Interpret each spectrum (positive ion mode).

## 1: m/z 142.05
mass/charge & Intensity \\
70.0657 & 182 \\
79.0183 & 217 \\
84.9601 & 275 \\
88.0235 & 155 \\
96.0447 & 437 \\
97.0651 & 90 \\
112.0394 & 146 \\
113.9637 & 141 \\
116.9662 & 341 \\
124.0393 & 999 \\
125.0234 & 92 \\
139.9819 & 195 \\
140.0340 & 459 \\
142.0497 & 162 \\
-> Low-mass fragments fit 140.0340 C6H6NO3+, 125.0234 C6H5O3+, 112.0394 C5H6NO2+, 96.0447 C5H6NO+, 79.0183 C5H3O+, 70.0657 C4H8N+. RT = 4.9 min

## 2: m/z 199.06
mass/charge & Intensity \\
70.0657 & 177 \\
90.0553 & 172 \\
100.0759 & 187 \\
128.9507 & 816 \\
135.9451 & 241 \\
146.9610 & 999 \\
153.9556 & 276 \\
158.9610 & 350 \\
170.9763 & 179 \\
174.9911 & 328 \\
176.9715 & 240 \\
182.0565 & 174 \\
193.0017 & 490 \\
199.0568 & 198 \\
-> Low-mass fragments fit 90.0553 C3H8NO2+. RT = 4.8 min

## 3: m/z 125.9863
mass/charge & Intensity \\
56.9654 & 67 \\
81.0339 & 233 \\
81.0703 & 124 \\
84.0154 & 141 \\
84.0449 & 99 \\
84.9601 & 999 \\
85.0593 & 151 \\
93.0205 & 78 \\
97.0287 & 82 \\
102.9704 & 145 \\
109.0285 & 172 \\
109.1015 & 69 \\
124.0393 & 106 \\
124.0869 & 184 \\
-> Not annotated. RT = 4.6 min

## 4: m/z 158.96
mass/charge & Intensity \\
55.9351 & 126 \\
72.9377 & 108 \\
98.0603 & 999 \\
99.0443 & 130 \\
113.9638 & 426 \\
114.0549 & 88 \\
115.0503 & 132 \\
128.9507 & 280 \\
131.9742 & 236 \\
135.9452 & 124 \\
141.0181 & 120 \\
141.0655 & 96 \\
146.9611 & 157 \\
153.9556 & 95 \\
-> Unassigned. RT = 4.4 min

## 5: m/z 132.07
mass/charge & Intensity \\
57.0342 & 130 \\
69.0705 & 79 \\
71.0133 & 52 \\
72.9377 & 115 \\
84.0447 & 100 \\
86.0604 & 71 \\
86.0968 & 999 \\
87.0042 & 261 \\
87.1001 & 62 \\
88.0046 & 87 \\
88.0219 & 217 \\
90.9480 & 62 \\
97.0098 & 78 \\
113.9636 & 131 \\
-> Low-mass fragments fit 86.0968 C5H12N+, 69.0705 C5H9+. RT = 4.4 min

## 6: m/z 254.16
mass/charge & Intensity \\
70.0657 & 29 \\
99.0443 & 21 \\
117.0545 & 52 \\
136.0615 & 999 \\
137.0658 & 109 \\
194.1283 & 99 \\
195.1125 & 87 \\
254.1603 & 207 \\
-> No annotation. RT = 4.6 min

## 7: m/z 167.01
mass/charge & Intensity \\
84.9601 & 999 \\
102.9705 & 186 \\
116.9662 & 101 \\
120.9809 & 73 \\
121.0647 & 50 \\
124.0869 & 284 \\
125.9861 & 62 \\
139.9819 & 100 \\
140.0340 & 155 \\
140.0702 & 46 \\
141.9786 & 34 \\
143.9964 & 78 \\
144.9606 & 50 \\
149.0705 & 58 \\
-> Likely calcium adduct ion: CaC5H7N2O2+. RT = 4.6 min

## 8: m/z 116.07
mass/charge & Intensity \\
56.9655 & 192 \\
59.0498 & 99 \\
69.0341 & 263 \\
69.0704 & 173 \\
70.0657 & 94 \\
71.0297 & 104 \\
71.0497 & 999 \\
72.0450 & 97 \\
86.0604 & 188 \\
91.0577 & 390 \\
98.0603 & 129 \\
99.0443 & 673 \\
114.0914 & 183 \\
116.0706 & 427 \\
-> Low-mass fragments fit 99.0443 C5H7O2+, 98.0603 C5H8NO+, 86.0604 C4H8NO+, 72.0450 C3H6NO+, 71.0497 C4H7O+, 70.0657 C4H8N+, 69.0704 C5H9+, 69.0341 C4H5O+, 59.0498 C3H7O+. RT = 4.5 min

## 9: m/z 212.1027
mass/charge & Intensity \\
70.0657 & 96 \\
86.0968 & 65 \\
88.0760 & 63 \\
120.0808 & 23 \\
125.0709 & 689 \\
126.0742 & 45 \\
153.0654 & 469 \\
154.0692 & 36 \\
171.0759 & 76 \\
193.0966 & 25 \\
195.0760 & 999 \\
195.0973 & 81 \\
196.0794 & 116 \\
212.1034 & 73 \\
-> Low-mass fragments fit 88.0760 C4H10NO+, 86.0968 C5H12N+, 70.0657 C4H8N+. RT = 4.6 min

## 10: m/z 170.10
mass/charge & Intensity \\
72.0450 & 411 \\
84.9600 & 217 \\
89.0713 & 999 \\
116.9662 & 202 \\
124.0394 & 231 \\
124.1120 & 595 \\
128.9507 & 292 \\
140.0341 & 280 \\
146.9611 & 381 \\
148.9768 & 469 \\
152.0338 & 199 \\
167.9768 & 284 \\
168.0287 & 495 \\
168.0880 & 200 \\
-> Low-mass fragments fit 124.1120 C8H14N+, 89.0713 C3H9N2O+. RT = 4.6 min

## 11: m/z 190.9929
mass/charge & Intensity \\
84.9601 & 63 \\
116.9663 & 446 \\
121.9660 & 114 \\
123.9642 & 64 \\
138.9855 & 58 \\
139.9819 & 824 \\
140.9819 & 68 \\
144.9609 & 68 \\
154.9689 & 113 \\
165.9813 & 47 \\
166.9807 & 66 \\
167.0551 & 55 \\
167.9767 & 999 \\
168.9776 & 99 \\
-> Likely inorganic or metal-containing ion. RT = 4.6 min

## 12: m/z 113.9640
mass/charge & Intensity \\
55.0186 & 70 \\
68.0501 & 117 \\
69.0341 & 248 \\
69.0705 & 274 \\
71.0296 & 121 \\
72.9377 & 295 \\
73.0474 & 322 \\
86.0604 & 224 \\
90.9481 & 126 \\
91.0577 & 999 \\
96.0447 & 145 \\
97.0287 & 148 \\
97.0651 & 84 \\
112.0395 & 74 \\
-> Not annotated. RT = 4.5 min

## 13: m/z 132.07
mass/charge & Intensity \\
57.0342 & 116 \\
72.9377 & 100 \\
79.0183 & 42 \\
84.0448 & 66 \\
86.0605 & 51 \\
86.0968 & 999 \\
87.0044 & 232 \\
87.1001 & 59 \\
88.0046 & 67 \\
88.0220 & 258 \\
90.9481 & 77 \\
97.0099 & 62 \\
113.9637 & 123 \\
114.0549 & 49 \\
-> Low-mass fragments fit 86.0968 C5H12N+. RT = 4.9 min

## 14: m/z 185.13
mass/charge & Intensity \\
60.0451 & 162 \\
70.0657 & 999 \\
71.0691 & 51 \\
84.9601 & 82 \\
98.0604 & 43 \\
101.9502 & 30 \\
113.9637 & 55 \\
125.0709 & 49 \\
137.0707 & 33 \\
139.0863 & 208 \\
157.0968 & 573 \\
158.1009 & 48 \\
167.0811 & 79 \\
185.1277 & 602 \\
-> Low-mass fragments fit 70.0657 C4H8N+, 60.0451 C2H6NO+. RT = 4.8 min

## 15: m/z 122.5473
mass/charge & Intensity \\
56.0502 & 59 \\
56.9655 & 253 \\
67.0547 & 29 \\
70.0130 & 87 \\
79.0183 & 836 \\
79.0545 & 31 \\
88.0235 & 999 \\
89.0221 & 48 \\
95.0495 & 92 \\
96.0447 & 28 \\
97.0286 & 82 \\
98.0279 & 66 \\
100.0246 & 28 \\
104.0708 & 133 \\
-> Unknown. RT = 4.4 min

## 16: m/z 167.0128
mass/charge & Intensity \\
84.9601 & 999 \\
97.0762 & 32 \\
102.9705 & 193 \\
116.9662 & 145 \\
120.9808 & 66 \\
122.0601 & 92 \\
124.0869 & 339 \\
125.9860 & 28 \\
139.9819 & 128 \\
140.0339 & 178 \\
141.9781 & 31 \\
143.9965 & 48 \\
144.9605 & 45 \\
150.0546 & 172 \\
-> Likely inorganic or metal-containing ion. RT = 4.4 min

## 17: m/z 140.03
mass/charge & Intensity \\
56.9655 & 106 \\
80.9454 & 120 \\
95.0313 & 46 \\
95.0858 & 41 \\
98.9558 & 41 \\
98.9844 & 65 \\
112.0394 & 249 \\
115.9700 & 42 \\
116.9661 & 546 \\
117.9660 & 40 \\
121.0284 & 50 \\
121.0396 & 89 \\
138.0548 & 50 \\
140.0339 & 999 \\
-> No confident match or formula. RT = 4.8 min

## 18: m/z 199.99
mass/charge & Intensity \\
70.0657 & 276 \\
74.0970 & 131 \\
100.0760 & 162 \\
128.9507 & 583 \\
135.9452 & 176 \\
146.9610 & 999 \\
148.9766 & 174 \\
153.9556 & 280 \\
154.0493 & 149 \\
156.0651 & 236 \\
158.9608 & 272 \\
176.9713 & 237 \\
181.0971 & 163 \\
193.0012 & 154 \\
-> Likely inorganic or metal-containing ion. RT = 4.8 min

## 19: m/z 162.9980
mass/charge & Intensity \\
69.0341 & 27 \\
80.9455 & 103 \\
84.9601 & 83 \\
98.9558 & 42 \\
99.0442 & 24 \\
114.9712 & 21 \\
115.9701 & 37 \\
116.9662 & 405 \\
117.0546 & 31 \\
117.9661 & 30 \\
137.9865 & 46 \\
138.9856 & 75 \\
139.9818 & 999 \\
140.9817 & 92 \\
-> Likely inorganic or metal-containing ion. RT = 4.7 min

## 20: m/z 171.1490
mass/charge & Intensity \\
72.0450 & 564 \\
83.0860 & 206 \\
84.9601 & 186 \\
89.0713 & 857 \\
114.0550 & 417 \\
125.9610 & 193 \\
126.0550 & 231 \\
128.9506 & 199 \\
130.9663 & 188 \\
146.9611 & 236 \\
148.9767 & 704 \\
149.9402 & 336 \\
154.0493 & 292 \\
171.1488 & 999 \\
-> Low-mass fragments fit 89.0713 C3H9N2O+, 83.0860 C6H11+, 72.0450 C3H6NO+. RT = 4.5 min

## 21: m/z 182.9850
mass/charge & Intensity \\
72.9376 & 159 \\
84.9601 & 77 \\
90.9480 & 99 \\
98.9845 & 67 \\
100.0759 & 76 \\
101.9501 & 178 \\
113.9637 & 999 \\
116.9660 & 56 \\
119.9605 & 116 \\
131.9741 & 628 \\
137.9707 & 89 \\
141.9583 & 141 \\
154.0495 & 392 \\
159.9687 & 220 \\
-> Likely inorganic or metal-containing ion. RT = 4.5 min

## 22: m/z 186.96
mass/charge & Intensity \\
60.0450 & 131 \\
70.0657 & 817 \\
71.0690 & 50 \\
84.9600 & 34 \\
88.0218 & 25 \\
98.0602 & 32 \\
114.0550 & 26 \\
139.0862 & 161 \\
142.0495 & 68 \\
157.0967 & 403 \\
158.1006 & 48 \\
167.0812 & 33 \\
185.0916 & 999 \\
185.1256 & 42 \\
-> Likely inorganic or metal-containing ion. This scan alone may not settle the call. RT = 4.8 min

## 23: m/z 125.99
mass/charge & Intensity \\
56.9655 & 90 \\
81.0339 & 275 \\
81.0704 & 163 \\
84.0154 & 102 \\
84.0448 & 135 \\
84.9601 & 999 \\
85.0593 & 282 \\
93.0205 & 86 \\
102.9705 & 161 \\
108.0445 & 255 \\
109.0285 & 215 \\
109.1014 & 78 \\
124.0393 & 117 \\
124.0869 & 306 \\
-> Not annotated. RT = 4.4 min

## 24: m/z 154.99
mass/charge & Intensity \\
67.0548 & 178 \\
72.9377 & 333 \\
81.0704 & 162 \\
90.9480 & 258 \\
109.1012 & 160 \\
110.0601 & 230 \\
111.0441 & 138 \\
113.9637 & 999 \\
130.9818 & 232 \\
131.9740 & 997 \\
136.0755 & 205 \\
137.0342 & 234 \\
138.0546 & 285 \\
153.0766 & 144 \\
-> Likely iron adduct ion: FeC4H7N2O+. This scan alone may not settle the call. RT = 4.8 min

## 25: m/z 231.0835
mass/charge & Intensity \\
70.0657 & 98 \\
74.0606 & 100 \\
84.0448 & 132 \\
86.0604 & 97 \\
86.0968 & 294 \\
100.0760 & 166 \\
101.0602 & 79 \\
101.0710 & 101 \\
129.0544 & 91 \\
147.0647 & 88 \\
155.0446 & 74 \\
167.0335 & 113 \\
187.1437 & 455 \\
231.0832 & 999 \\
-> Low-mass fragments fit 101.0710 C4H9N2O+, 101.0602 C5H9O2+. RT = 4.6 min

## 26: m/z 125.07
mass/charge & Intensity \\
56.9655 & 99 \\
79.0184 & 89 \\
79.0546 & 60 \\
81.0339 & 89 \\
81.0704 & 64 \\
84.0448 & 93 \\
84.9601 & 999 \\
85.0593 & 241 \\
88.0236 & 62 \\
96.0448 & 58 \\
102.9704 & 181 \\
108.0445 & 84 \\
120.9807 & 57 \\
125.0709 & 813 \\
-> Low-mass fragments fit 108.0445 C6H6NO+, 96.0448 C5H6NO+, 84.0448 C4H6NO+, 81.0704 C6H9+, 81.0339 C5H5O+, 79.0546 C6H7+, 79.0184 C5H3O+. RT = 4.5 min

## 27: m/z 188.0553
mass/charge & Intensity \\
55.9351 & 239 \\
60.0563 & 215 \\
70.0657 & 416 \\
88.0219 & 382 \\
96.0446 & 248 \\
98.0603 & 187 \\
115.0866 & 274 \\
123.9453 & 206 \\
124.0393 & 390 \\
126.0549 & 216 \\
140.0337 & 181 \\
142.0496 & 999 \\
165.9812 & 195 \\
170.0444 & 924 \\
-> Low-mass fragments fit 142.0496 C6H8NO3+, 98.0603 C5H8NO+, 96.0446 C5H6NO+, 70.0657 C4H8N+. RT = 4.4 min

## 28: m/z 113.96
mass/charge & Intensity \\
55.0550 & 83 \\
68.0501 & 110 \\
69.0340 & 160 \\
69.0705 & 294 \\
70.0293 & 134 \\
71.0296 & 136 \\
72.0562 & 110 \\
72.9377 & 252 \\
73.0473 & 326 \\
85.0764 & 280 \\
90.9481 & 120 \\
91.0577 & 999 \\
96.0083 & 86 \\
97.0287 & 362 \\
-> No confident match or formula. RT = 4.9 min

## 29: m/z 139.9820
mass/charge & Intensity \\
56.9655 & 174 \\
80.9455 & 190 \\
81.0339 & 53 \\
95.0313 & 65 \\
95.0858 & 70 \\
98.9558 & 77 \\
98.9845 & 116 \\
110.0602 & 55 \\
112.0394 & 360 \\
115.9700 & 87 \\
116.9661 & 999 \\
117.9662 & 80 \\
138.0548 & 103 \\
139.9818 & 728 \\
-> Likely inorganic or metal-containing ion. This scan alone may not settle the call. RT = 4.7 min

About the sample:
Organism or sample type: Nostoc punctiforme
MS platform: Q Exactive
Preparation in this study: Colonies and surrounding agar extracted; analysed by UPLC-MS on a Q Exactive.
Medium: BG110 agar (no nitrogen)
Extract: colony and surrounding agar
Genotype: wild type
Strain: ATCC 29133 (PCC 73102)
Title: Nostoc punctiforme ATCC 29133
Repository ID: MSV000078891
